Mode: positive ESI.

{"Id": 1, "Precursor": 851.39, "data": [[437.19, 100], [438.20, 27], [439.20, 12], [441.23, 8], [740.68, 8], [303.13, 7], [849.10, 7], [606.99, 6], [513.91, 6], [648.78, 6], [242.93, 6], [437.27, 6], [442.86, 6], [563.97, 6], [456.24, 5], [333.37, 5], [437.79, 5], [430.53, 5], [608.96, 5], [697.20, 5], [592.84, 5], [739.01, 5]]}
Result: Best ion formula, uncertain: C48H60NaO12+. This scan alone may not settle the call. It comes off at 3.8 min.

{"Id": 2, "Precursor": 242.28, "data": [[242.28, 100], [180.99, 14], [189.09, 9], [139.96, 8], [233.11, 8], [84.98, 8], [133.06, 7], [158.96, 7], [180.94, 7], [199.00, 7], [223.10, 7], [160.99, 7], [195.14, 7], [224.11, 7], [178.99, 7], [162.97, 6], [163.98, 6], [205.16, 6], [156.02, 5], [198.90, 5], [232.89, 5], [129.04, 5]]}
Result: Best ion formula, uncertain: C16H36N+. This scan alone may not settle the call. It comes off at 5.2 min.

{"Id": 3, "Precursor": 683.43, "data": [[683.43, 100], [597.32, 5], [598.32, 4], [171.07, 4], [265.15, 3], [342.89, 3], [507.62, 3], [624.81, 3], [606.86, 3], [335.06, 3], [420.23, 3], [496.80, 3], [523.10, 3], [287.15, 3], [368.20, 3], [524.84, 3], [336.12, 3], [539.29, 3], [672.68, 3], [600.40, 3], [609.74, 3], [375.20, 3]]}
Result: Best ion formula, uncertain: C35H64NaO11+. This ion alone may not settle the call. It comes off at 6.1 min.

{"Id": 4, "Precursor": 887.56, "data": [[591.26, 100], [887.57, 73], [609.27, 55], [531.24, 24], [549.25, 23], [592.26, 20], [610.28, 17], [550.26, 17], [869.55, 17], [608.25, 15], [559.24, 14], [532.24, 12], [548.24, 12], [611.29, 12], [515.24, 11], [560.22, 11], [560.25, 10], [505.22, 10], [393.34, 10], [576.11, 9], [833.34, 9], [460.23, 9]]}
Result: Best ion formula, uncertain: C55H75N4O6+. It comes off at 8.9 min.
Candidates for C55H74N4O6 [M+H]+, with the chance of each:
Bacteriochlorophyll B, CC=C1c2cc3[nH]c4c(c3C)C(=O)C(C(=O)OC)c4c3nc(cc4[nH]c(cc(n2)C1C)c(C(C)=O)c4C)C(C)C3CCC(=O)OCC=C(C)CCCC(C)CCCC(C)CCCC(C)C (21%)
C=Cc1c2[nH]c(c1C)C=C1NC(=C3c4[nH]c(c(C)c4C(=O)C3C(=O)OC)C=c3[nH]c(c(C=O)c3CC)=C2)C(CCC(=O)OCC=C(C)CCCC(C)CCCC(C)CCCC(C)C)C1C (4%)
none of these (75%)

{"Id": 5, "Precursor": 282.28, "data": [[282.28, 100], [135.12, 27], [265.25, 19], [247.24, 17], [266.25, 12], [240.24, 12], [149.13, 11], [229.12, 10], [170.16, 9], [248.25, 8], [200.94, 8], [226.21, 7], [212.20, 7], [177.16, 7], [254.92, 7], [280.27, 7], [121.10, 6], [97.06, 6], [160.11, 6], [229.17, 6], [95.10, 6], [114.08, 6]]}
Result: Best ion formula, uncertain: C18H36NO+. It comes off at 7.9 min.

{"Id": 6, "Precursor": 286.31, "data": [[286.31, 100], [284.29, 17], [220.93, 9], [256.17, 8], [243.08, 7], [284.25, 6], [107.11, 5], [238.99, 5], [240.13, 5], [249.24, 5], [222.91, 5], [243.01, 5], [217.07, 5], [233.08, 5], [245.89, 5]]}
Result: Best ion formula, uncertain: C18H40NO+. This scan alone may not settle the call. It comes off at 9.1 min.

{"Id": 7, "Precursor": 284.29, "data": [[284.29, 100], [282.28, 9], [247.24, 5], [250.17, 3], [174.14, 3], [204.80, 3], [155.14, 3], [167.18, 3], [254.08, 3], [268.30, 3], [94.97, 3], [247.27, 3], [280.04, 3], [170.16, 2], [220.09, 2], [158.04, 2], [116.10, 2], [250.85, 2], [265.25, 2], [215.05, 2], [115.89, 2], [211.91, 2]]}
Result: Best ion formula, uncertain: C18H38NO+. This scan alone may not settle the call. It comes off at 8.8 min.

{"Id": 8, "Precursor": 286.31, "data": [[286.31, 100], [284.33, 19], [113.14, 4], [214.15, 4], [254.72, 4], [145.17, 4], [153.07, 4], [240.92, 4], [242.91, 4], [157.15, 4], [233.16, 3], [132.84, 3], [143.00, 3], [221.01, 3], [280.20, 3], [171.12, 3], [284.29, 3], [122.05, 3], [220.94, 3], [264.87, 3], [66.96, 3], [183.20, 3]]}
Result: Best ion formula, uncertain: C18H40NO+. This scan alone may not settle the call. It comes off at 7.0 min.

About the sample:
Organism: Cyanobacteria
MS platform: maXis
Preparation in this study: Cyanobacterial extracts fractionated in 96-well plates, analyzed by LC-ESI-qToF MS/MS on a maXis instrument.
Sample: method: LC-ESI-qToF MS/MS, maXis
Title: Cyanobacteria
